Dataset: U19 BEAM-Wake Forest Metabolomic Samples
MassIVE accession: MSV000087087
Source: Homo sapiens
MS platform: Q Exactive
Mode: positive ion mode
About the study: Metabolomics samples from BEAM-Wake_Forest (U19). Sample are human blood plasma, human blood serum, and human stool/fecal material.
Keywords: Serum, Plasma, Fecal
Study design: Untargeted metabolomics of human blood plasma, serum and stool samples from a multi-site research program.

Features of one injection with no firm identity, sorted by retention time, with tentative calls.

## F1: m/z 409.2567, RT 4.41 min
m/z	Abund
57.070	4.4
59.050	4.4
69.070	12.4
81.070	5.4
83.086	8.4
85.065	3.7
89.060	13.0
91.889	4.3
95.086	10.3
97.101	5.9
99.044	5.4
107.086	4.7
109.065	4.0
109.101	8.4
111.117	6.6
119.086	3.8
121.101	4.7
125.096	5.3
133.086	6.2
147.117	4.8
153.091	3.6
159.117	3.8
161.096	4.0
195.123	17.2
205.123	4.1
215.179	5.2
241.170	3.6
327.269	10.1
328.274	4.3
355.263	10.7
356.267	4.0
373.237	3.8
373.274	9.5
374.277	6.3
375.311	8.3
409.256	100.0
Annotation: Best ion formula, uncertain: C21H38NaO6+. This ion alone may not settle the call. Confidence 0.62.
Peaks: 409.256: precursor | 215.179: C16H23+ | 205.123: C13H17O2+ | 195.123: C8H19O5+ | 161.096: C11H13O+ | 159.117: C12H15+ | 153.091: C9H13O2+ | 147.117: C11H15+ | 125.096: C8H13O+ | 121.101: C9H13+ | 119.086: C9H11+ | 111.117: C8H15+ | 109.101: C8H13+ | 109.065: C7H9O+ | 107.086: C8H11+ | 99.044: C5H7O2+ | 97.101: C7H13+ | 95.086: C7H11+ | 85.065: C5H9O+ | 83.086: C6H11+ | 81.070: C6H9+ | 69.070: C5H9+ | 59.050: C3H7O+ | 57.070: C4H9+

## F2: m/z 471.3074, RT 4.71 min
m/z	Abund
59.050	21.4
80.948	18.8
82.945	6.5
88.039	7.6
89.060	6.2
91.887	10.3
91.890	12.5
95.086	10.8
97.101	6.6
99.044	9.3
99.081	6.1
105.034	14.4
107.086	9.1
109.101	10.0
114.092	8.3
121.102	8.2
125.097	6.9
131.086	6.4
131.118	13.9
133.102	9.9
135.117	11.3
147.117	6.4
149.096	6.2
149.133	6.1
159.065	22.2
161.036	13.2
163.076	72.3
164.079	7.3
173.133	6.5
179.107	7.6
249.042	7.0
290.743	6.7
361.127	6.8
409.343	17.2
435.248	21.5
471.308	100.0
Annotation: Ion C27H44NaO5+, likely [M+Na]+ of C27H44O5; structure open. Likely class: Steroids and steroid derivatives. This ion alone may not settle the call. Confidence 0.90.
Peaks: 471.308: precursor | 179.107: C11H15O2+ | 173.133: C13H17+ | 163.076: C10H11O2+ | 159.065: C7H11O4+ | 149.133: C11H17+ | 149.096: C10H13O+ | 147.117: C11H15+ | 135.117: C10H15+ | 133.102: C10H13+ | 131.086: C10H11+ | 125.097: C8H13O+ | 121.102: C9H13+ | 109.101: C8H13+ | 107.086: C8H11+ | 105.034: C7H5O+ | 99.081: C6H11O+ | 99.044: C5H7O2+ | 97.101: C7H13+ | 95.086: C7H11+ | 59.050: C3H7O+

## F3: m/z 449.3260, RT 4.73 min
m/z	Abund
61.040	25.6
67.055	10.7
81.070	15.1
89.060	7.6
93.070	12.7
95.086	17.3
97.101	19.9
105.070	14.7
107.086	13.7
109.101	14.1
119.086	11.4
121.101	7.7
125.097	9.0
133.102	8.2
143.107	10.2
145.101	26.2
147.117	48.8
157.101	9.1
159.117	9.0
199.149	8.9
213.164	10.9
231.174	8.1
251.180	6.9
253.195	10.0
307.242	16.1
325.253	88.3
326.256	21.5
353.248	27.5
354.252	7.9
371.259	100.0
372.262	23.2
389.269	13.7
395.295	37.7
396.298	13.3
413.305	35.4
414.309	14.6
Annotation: Ion C27H45O5+, likely [M+H]+ of C27H44O5; structure open. Likely class: Steroids and steroid derivatives. Confidence 0.70.
Peaks: 413.305: C27H41O3+ | 395.295: C27H39O2+ | 389.269: C24H37O4+ | 371.259: C24H35O3+ | 353.248: C24H33O2+ | 231.174: C16H23O+ | 213.164: C16H21+ | 199.149: C15H19+ | 159.117: C12H15+ | 157.101: C12H13+ | 147.117: C11H15+ | 145.101: C11H13+ | 143.107: C8H15O2+ | 133.102: C10H13+ | 125.097: C8H13O+ | 121.101: C9H13+ | 119.086: C9H11+ | 109.101: C8H13+ | 107.086: C8H11+ | 105.070: C8H9+ | 97.101: C7H13+ | 95.086: C7H11+ | 93.070: C7H9+ | 81.070: C6H9+ | 67.055: C5H7+

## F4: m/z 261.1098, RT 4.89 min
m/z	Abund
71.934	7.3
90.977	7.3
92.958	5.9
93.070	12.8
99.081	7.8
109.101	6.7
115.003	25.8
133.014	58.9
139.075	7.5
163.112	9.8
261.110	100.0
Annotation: The ion is C13H18NaO4+. This ion alone may not settle the call.

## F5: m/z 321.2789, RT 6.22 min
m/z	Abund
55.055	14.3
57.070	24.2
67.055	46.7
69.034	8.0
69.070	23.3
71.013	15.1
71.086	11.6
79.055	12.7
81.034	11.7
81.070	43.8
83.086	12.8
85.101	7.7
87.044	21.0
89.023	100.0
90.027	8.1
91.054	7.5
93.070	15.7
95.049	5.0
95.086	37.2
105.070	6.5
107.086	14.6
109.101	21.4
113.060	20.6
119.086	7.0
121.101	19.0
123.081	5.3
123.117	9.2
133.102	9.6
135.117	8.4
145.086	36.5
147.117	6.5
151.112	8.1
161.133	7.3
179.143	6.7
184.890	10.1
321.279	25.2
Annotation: The ion is C21H37O2+. Confidence 1.00.
Peaks: 321.279: precursor | 179.143: C12H19O+ | 161.133: C12H17+ | 151.112: C10H15O+ | 147.117: C11H15+ | 135.117: C10H15+ | 133.102: C10H13+ | 123.117: C9H15+ | 123.081: C8H11O+ | 121.101: C9H13+ | 119.086: C9H11+ | 113.060: C6H9O2+ | 109.101: C8H13+ | 107.086: C8H11+ | 105.070: C8H9+ | 95.086: C7H11+ | 95.049: C6H7O+ | 93.070: C7H9+ | 91.054: C7H7+ | 87.044: C4H7O2+ | 85.101: C6H13+ | 83.086: C6H11+ | 81.070: C6H9+ | 81.034: C5H5O+ | 79.055: C6H7+ | 71.086: C5H11+ | 71.013: C3H3O2+ | 69.070: C5H9+ | 69.034: C4H5O+ | 67.055: C5H7+ | 57.070: C4H9+ | 55.055: C4H7+

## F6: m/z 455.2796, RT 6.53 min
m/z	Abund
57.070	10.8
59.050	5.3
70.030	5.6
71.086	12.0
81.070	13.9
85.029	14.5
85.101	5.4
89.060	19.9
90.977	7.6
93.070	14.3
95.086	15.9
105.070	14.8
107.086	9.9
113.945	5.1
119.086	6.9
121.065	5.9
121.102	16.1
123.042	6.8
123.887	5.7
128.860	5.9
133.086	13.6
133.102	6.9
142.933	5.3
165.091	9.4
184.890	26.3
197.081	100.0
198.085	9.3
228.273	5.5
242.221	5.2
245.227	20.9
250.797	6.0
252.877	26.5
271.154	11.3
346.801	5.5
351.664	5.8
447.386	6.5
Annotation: Best ion formula, uncertain: C28H39O5+. Confidence 0.59.
Peaks: 271.154: C14H23O5+ | 245.227: C18H29+ | 197.081: C10H13O4+ | 165.091: C10H13O2+ | 133.102: C10H13+ | 121.102: C9H13+ | 121.065: C8H9O+ | 119.086: C9H11+ | 107.086: C8H11+ | 105.070: C8H9+ | 95.086: C7H11+ | 93.070: C7H9+ | 85.101: C6H13+ | 85.029: C4H5O2+ | 81.070: C6H9+ | 71.086: C5H11+ | 59.050: C3H7O+ | 57.070: C4H9+

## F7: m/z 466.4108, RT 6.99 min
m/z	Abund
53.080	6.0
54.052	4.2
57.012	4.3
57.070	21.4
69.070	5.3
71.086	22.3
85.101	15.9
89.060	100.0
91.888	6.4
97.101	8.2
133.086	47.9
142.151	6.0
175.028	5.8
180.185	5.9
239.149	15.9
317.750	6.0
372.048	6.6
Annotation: Tentatively CCCCCCCCCCCCCCCOCCOCCOCCOCCOCCO or a related isomer (C25H52O6, [M+NH4]+). Likely class: Organooxygen compounds. Confidence 0.54.
Peaks: 239.149: C10H23O6+ | 97.101: C7H13+ | 85.101: C6H13+ | 71.086: C5H11+ | 69.070: C5H9+ | 57.070: C4H9+
Chance of each structure for C25H52O6 [M+NH4]+: CCCCCCCCCCCCCCCOCCOCCOCCOCCOCCO 54% | other 46%

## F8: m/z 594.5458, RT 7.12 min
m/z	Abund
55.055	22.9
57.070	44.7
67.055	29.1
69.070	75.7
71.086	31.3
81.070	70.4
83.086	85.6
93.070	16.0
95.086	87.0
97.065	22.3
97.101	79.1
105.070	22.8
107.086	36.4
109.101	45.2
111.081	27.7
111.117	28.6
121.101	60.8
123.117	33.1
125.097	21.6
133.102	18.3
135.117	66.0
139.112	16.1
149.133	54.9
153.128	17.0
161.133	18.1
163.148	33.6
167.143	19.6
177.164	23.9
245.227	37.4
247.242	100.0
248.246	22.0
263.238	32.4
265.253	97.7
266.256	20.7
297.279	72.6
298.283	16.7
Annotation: Tentatively CCCCCC=CCC=CCCCCCCCC(=O)OC(C)COC(=O)CCCCCCCCCCCCCCC or a related isomer (C37H68O4, [M+NH4]+). Likely class: Fatty Acyls. Confidence 0.51.
Peaks: 297.279: C19H37O2+ | 265.253: C18H33O+ | 263.238: C18H31O+ | 247.242: C18H31+ | 245.227: C18H29+ | 177.164: C13H21+ | 167.143: C11H19O+ | 163.148: C12H19+ | 161.133: C12H17+ | 153.128: C10H17O+ | 149.133: C11H17+ | 139.112: C9H15O+ | 135.117: C10H15+ | 133.102: C10H13+ | 125.097: C8H13O+ | 123.117: C9H15+ | 121.101: C9H13+ | 111.117: C8H15+ | 111.081: C7H11O+ | 109.101: C8H13+ | 107.086: C8H11+ | 105.070: C8H9+ | 97.101: C7H13+ | 97.065: C6H9O+ | 95.086: C7H11+ | 93.070: C7H9+ | 83.086: C6H11+ | 81.070: C6H9+ | 71.086: C5H11+ | 69.070: C5H9+ | 67.055: C5H7+ | 57.070: C4H9+ | 55.055: C4H7+

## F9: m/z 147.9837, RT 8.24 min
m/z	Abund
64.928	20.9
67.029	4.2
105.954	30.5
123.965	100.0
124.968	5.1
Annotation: Reads as inorganic or metal-containing ion. Confidence 0.80.
